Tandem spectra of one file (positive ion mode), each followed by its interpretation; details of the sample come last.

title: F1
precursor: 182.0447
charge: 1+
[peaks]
113.9639	39%
123.0443	6% (C7H7O2+ (loss of CHNO2))
131.9743	21%
136.0393	83% (C7H6NO2+ (loss of CH2O2))
136.0756	16%
137.0429	8%
141.9584	6%
155.9746	5%
159.9690	11%
164.0341	100% (C8H6NO3+ (loss of H2O))
164.0703	5%
165.0374	11%
182.0447	6% (precursor)
END
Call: Likely DIBOA, O=C1C(O)Oc2ccccc2N1O (C8H7NO4, [M+H]+). Estimated probability 0.74. RT = 0.5 min.
Ranked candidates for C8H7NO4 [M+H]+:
  DIBOA, O=C1C(O)Oc2ccccc2N1O, p=74%
  O=C1Nc2ccc(O)cc2OC1O, p=4%
  other, p=22%

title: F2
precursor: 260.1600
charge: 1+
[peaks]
84.0450	12% (C4H6NO+)
86.0970	34% (C5H12N+)
98.9846	19%
100.0259	6%
102.0564	5%
105.0044	9%
116.0708	100% (C5H10NO2+)
117.0754	8%
130.0517	6%
132.1019	14% (C6H14NO2+)
139.0026	10%
155.0704	10% (C8H11O3+)
157.0138	13%
166.0369	9%
171.0151	7%
173.0948	6%
212.0434	8%
215.1024	16% (C9H15N2O4+ (loss of C2H7N))
END
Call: Best ion formula, uncertain: C11H22N3O4+. Likely class: Carboxylic acids and derivatives. Estimated probability 0.58. RT = 0.5 min

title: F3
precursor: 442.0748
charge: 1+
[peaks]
85.0294	11% (C4H5O2+)
120.0818	9% (C8H10N+)
122.0725	21% (C8H10O+•)
123.0811	8% (C8H11O+)
127.0400	7% (C6H7O3+)
164.0349	7% (C8H6NO3+)
174.9705	7%
183.9474	13%
201.9590	13%
202.9649	13%
228.9464	11%
253.9769	8%
263.9602	29%
277.0019	7%
281.1100	25%
296.9735	23%
316.8849	7%
442.0743	100% (precursor)
END
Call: The ion is C16H21KNO11+. Likely class: Organooxygen compounds. This ion alone may not settle the call. Estimated probability 0.91. RT = 0.6 min

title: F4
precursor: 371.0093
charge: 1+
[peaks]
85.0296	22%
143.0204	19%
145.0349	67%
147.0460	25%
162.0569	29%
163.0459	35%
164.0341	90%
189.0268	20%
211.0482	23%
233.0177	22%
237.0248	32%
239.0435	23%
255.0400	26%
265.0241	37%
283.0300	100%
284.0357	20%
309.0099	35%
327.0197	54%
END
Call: Neutral losses: CO2 to 327.0197. No confident formula. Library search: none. RT = 0.6 min

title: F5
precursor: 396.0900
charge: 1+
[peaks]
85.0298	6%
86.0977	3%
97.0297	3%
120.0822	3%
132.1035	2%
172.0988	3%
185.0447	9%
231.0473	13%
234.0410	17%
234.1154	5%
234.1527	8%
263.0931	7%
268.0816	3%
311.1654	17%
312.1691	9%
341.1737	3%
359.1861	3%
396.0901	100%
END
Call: Best ion formula, uncertain: C15H19NNaO10+. This scan alone may not settle the call. RT = 0.6 min

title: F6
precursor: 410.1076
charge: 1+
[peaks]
85.0294	5% (C4H5O2+)
120.0819	3% (C8H10N+)
141.0005	11%
157.0517	7% (C10H7NO+•)
166.0880	3%
167.0160	37%
167.0720	2%
168.0205	4%
185.0452	12% (C8H9O5+)
203.0547	3% (C8H11O6+)
212.1026	3%
231.0344	3% (C5H11O10+)
236.9553	2%
248.0530	29% (C10H11NNaO5+)
248.1299	2%
250.0356	2% (C11H8NO6+)
283.0328	2%
410.1062	100% (precursor)
END
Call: Best ion formula, uncertain: C16H21NNaO10+. This scan alone may not settle the call. Estimated probability 0.70. RT = 0.6 min.
Ranked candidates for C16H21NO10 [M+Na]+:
  COc1ccc2c(c1OC)OC(OC1OC(CO)C(O)C(O)C1O)C(=O)N2, p=26%
  other, p=74%

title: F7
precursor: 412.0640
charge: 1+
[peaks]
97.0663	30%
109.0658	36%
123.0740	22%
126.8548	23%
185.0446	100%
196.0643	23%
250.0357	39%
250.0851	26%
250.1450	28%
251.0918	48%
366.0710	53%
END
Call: Formula candidates: C13H19NO12P+, score 0.11. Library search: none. RT = 0.6 min

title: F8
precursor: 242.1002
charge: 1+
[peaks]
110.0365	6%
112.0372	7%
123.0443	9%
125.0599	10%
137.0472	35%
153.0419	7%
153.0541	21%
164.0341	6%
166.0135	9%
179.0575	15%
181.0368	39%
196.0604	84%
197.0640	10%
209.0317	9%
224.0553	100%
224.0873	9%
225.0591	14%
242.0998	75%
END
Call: Best ion formula, uncertain: C9H17NNaO5+. Some main peaks are unassigned, so the spectrum may be mixed. RT = 0.7 min

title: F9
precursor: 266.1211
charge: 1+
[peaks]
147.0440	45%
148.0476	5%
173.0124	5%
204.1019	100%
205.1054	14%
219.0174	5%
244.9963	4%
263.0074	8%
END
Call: Formula candidates: C14H20NO2S+, score 0.70. Top candidate: [M+H]+ of C14H19NO2S. Assuming C14H20NO2S+: assigned ions: 204.1019 C12H14NO2+, 147.0440 C9H7O2+. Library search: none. RT = 0.7 min

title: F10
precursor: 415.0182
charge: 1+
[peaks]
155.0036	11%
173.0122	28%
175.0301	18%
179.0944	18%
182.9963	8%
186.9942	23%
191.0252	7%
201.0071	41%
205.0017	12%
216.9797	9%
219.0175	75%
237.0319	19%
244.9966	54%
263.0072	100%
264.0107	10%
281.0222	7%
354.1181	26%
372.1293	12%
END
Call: Likely metal adduct ion. Estimated probability 0.69. RT = 0.7 min

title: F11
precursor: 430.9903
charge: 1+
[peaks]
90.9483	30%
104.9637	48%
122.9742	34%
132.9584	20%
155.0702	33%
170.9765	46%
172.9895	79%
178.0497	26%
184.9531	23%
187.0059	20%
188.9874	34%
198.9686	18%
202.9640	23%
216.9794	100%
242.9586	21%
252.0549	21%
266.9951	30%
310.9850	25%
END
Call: Formula candidates: C13H14NaO11P2+, score 0.08. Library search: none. RT = 0.7 min

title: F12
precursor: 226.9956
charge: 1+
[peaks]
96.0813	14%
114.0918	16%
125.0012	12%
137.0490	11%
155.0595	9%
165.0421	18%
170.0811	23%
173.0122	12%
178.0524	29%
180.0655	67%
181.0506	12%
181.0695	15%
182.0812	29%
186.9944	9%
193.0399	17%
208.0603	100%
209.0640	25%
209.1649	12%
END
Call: No confident formula. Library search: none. RT = 0.7 min

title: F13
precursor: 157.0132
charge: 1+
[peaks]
97.0080	5%
106.9924	5%
111.0080	100% (C5H3O3+ (loss of CH2O2))
112.0112	7%
112.0760	5%
125.0026	13%
128.9508	5%
129.0183	20% (C5H5O4+ (loss of CO))
139.0026	71%
140.0060	7%
146.9613	4%
157.0132	5% (precursor)
END
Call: The ion is C6H5O5+. This scan alone may not settle the call. Estimated probability 0.98. RT = 0.8 min.
Ranked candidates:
  Citric acid, O=C(O)CC(O)(CC(=O)O)C(=O)O as [M+H-2H2O]+, p=30%
  2-(2,5-dioxofuran-3-yl)acetic acid, O=C(O)CC1=CC(=O)OC1=O as [M+H]+, p=15%
  2,6-dioxo-3H-pyran-5-carboxylic acid, O=C1CC=C(C(=O)O)C(=O)O1 as [M+H]+, p=8%
  O=C1C=C(C(=O)O)CC(=O)O1 as [M+H]+, p=7%
  2-(3-hydroxy-5-oxofuran-2-ylidene)acetic acid, O=C(O)C=C1OC(=O)C=C1O as [M+H]+, p=3%
  other, p=37%

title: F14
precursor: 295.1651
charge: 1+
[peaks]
86.0970	100% (C5H12N+)
87.1012	6%
139.0044	5%
157.0154	5%
177.0545	25% (C10H9O3+)
186.9916	6%
190.0887	4%
234.1123	56% (C13H16NO3+ (loss of C2H7NO))
235.1195	5%
295.1650	54% (precursor)
END
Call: Best ion formula, uncertain: C15H23N2O4+. Estimated probability 0.51. RT = 0.8 min

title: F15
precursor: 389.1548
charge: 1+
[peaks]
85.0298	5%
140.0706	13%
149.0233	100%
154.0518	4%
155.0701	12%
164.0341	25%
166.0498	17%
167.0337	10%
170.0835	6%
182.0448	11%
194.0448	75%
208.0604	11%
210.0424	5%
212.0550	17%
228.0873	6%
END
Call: Small ions: 140.0706 C7H10NO2+. Formula candidates: C16H25N2O9+, score 0.42. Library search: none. RT = 0.9 min

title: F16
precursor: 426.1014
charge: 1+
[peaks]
185.0421	100% (C6H10NaO5+)
186.0490	7%
191.0551	25% (C7H11O6+)
203.0527	22% (C6H12NaO6+)
219.0211	7%
231.0473	44% (C7H12NaO7+)
237.0320	7%
238.0060	7%
246.0404	5%
256.0128	15%
280.0128	30%
298.0235	25%
322.0296	17% (C12H11NaO9+•)
340.0397	6%
382.0445	28%
400.0547	12%
409.1055	6%
426.1011	50% (precursor)
END
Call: C16H21NNaO11+; most likely C16H21NO11 as [M+Na]+. No structure assigned. Likely class: Organooxygen compounds. This scan alone may not settle the call. Estimated probability 0.84. RT = 0.9 min.
Ranked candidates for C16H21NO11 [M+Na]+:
  COc1ccc2c(c1OC)OC(OC1OC(CO)C(O)C(O)C1O)C(=O)N2O, p=38%
  COc1ccc2c(c1)OC(O)(C1(O)C(O)OC(CO)C(O)C1O)C(=O)N2OC, p=4%
  COc1cc2c(cc1OC)N(O)C(=O)C(OC1OC(CO)C(O)C(O)C1O)O2 (in silico), p=3%
  COc1c(CO)ccc2c1OC(OC1OC(CO)C(O)C(O)C1O)C(=O)N2O, p=3%
  other, p=52%

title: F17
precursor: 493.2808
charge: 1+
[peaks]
98.0969	10% (C6H12N+)
100.0761	7% (C5H10NO+)
112.1124	5% (C7H14N+)
119.0494	10% (C8H7O+)
120.0574	7% (C8H8O+•)
129.1387	4% (C7H17N2+)
155.1178	22% (C8H15N2O+)
212.1754	4% (C11H22N3O+)
214.1913	6% (C11H24N3O+)
229.2022	12% (C11H25N4O+)
251.0701	14% (C16H11O3+)
265.0857	35% (C17H13O3+)
266.0892	9%
322.1435	5% (C20H20NO3+)
450.2387	5% (C26H32N3O4+ (loss of C2H5N))
464.2545	8% (C27H34N3O4+ (loss of CH3N))
476.2548	4% (C28H34N3O4+ (loss of NH3))
493.2807	100% (precursor)
END
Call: [M+H]+ of C28H36N4O4; a weak lead is O=C1C2c3cc(ccc3OC2c2ccc(O)cc2)C2CC(O)=NCCCN1CCCCNCCCN2 or something close to it. Likely class: 2-arylbenzofuran flavonoids. Estimated probability 0.51. RT = 1.0 min.
Ranked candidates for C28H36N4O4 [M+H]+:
  O=C1C2c3cc(ccc3OC2c2ccc(O)cc2)C2CC(O)=NCCCN1CCCCNCCCN2, p=35%
  O=C1CC2NCCCNCCCCN(CCCN1)C(=O)C=Cc1ccc(O)c(c1)Oc1ccc2cc1, p=12%
  O=C1CC2NCCCNCCCCN(CCCN1)C(=O)C1c3c(cccc32)OC1c1ccc(O)cc1, p=11%
  O=C1CC2NCCCCNCCCN(CCCN1)C(=O)C1c3cc2ccc3OC1c1ccc(O)cc1, p=6%
  other, p=36%

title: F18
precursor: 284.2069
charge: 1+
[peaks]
89.0603	68% (C4H9O2+)
98.9766	4%
133.0860	56% (C6H13O3+)
158.9979	8%
164.0365	12%
177.0086	5%
177.1152	8%
178.0501	14%
238.0740	13%
239.1488	100% (C10H23O6+ (loss of C2H7N))
240.1530	15%
END
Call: Tentatively 3,6,9,12,15-Pentaoxaheptadecan-1-ol, CCOCCOCCOCCOCCOCCO (C12H26O6, [M+NH4]+). Likely class: Organooxygen compounds. This scan alone may not settle the call. Estimated probability 0.50. RT = 1.0 min.
Ranked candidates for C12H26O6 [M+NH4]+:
  3,6,9,12,15-Pentaoxaheptadecan-1-ol, CCOCCOCCOCCOCCOCCO, p=50%
  other, p=50%

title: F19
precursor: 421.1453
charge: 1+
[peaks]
137.0472	6%
153.0544	6% (C8H9O3+)
181.0368	14% (C8H7NO4+•)
196.0603	66% (C9H10NO4+)
197.0638	8%
224.0552	100% (C10H10NO5+)
225.0588	15%
242.0656	16% (C10H12NO6+)
END
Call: Likely COc1ccc2c(c1OC)OC(OC1OC(CO)C(O)C(O)C1O)C(=O)N2O or a close isomer (C16H21NO11, [M+NH4]+). Likely class: Organooxygen compounds. Estimated probability 0.72. RT = 1.1 min.
Ranked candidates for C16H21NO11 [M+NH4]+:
  COc1ccc2c(c1OC)OC(OC1OC(CO)C(O)C(O)C1O)C(=O)N2O, p=72%
  other, p=28%

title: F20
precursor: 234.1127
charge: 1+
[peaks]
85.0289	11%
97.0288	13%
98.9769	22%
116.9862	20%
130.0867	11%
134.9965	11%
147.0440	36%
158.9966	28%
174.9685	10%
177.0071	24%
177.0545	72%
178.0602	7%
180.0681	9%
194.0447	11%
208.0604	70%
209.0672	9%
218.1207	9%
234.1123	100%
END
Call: Best ion formula, uncertain: C13H16NO3+. RT = 1.1 min

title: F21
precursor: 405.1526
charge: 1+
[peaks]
178.0499	6% (C9H8NO3+)
180.0655	11% (C9H10NO3+)
196.0605	12% (C9H10NO4+)
208.0604	100% (C10H10NO4+)
209.0639	12%
224.0553	16% (C10H10NO5+)
225.0588	7%
226.0712	14% (C10H12NO5+)
END
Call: Best ion formula, uncertain: C16H25N2O10+. Estimated probability 0.57. RT = 1.2 min.
Ranked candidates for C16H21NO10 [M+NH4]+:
  COc1ccc2c(c1OC)OC(OC1OC(CO)C(O)C(O)C1O)C(=O)N2, p=38%
  CON1C(=O)C(OC2OC(CO)C(O)C(O)C2O)Oc2cc(CO)ccc21, p=5%
  other, p=57%

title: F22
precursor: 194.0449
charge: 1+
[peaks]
95.0495	7% (C6H7O+ (loss of C3HNO3))
110.0603	13% (C6H8NO+ (loss of C3O3))
122.0602	7% (C7H8NO+ (loss of C2O3))
135.0441	6% (C8H7O2+ (loss of CHNO2))
136.0392	11% (C7H6NO2+ (loss of C2H2O2))
137.0473	9%
145.0284	5%
150.0549	69% (C8H8NO2+ (loss of CO2))
151.0263	38% (C7H5NO3+•)
153.0545	14%
164.0341	26% (C8H6NO3+ (loss of CH2O))
166.0498	99% (C8H8NO3+ (loss of CO))
167.0534	10%
169.0369	14% (C7H7NO4+•)
177.0545	9%
178.0498	100%
179.0212	28% (C8H5NO4+•)
194.0447	55% (precursor)
END
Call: The ion is C9H8NO4+. Estimated probability 1.00. RT = 1.2 min

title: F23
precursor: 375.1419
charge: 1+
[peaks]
150.0551	10% (C8H8NO2+)
166.0498	10% (C8H8NO3+)
178.0499	100% (C9H8NO3+)
179.0535	12%
194.0448	13% (C9H8NO4+)
195.0482	4%
196.0606	18% (C9H10NO4+)
END
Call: Likely HMBOA + O-Hex, COc1ccc2c(c1)OC(OC1OC(CO)C(O)C(O)C1O)C(=O)N2 or a close isomer (C15H19NO9, [M+NH4]+). Estimated probability 0.71. RT = 1.3 min.
Ranked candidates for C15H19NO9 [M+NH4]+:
  HMBOA + O-Hex, COc1ccc2c(c1)OC(OC1OC(CO)C(O)C(O)C1O)C(=O)N2, p=71%
  CON1C(=O)C(OC2OC(CO)C(O)C(O)C2O)Oc2ccccc21, p=5%
  COc1ccc2c(c1)OC(C1OC(CO)C(O)C(O)C1O)C(=O)N2O, p=4%
  other, p=20%

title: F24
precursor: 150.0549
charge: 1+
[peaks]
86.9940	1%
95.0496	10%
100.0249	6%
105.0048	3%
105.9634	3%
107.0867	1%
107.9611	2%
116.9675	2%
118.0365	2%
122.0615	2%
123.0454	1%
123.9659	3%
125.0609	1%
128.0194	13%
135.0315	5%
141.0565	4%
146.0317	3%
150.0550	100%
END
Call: The ion is C8H8NO2+. May be an in-source fragment. RT = 1.4 min

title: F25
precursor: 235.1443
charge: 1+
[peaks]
89.1088	8%
119.0509	4%
130.0865	6% (C6H12NO2+)
147.0440	100% (C9H7O2+ (loss of C4H12N2))
148.0475	10%
177.0551	6%
178.0524	4%
196.0605	9%
208.0639	5%
218.1211	21%
235.1478	18%
END
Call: Best ion formula, uncertain: C13H19N2O2+. This ion alone may not settle the call. Estimated probability 0.66. RT = 1.4 min

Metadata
Source: Zea mays
Mass spectrometer: Q-Exactive
Study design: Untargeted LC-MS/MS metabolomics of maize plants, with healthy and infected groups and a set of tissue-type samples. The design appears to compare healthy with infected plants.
Method: Q-Exactive LC-MS/MS
Health: infected
Data set: 3D-Maize I
